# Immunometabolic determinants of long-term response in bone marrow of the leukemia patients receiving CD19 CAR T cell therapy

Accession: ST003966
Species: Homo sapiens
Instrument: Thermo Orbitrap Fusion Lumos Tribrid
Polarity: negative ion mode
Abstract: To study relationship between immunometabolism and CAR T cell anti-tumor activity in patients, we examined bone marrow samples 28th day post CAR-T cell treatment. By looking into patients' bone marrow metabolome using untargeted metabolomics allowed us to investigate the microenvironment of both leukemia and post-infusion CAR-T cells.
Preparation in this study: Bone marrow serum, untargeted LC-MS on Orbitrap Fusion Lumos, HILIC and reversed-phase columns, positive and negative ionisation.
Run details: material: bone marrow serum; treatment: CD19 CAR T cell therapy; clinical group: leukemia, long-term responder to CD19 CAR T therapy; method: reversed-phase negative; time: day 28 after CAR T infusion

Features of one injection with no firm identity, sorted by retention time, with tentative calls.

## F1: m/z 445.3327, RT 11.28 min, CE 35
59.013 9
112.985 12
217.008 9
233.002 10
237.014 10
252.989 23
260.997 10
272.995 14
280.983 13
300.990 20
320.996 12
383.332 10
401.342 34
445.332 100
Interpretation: Mass differences fit CO2 to 401.342. The ion is C28H45O4-. A better scan would help confirm this. The spectrum may be mixed.

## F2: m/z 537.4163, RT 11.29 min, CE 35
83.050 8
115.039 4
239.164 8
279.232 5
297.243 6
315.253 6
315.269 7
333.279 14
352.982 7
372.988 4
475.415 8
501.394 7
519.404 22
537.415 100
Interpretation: Ion C32H57O6-, likely [M-H]- of C32H58O6; structure open. Likely class: Fatty Acyls.

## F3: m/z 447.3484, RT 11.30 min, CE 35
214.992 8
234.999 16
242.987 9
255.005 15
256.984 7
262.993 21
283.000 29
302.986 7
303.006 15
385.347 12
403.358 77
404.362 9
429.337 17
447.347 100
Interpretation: The ion is C28H47O4-.

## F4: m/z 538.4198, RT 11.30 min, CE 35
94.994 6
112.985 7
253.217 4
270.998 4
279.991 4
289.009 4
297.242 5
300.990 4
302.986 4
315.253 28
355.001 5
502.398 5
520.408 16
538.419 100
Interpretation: The ion is C32H57O6-. What was isolated is the M+1 isotope of that ion.

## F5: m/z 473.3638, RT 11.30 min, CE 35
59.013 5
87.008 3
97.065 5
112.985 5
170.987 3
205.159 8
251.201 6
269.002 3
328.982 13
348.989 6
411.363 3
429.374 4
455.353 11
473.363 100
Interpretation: Fragment formulas: 251.201 C16H27O2-, 205.159 C14H21O-, 97.065 C6H9O-, 87.008 C3H3O3-, 59.013 C2H3O2-. Ion formula probably C30H49O4-. The spectrum may be mixed.

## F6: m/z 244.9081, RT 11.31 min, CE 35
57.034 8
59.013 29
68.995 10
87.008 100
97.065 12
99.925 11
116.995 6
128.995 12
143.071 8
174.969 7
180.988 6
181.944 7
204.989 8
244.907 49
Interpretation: Unassigned.

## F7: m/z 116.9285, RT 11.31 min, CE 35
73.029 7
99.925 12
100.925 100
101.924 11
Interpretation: Reads as inorganic or metal-containing ion.

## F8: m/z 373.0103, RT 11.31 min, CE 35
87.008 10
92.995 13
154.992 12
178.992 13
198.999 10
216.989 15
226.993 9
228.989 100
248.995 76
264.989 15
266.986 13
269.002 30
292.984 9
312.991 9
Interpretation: Not annotated.

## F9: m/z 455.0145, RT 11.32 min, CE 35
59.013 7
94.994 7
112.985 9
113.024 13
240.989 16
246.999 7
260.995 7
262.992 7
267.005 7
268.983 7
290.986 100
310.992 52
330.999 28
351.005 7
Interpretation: Not annotated.

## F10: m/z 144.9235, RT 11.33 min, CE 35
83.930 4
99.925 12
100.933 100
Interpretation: Reads as inorganic or metal-containing ion.

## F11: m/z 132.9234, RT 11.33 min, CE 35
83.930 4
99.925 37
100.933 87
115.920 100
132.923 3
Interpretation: Reads as inorganic or metal-containing ion.

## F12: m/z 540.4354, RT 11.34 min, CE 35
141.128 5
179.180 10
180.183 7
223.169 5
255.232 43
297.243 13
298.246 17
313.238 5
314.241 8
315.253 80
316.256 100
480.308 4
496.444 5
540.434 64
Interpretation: Ion C32H59O6-, likely [M-H]- of C32H60O6; structure open. What was isolated is the M+1 isotope of that ion.

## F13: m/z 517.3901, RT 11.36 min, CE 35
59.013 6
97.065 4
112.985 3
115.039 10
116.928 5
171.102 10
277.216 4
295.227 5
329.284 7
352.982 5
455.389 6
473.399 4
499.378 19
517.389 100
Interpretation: Mass differences fit CO2 to 473.399. Ion formula probably C32H53O5-.

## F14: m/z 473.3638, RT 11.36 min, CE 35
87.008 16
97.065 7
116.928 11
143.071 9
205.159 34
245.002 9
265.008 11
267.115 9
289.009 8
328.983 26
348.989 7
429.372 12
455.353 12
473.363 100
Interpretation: Mass differences fit CO2 to 429.372. Ion formula probably C30H49O4-. The spectrum may be mixed.

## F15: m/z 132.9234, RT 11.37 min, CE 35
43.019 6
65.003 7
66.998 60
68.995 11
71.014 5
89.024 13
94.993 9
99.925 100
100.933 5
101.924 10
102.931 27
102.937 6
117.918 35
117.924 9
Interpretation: Reads as inorganic or metal-containing ion.
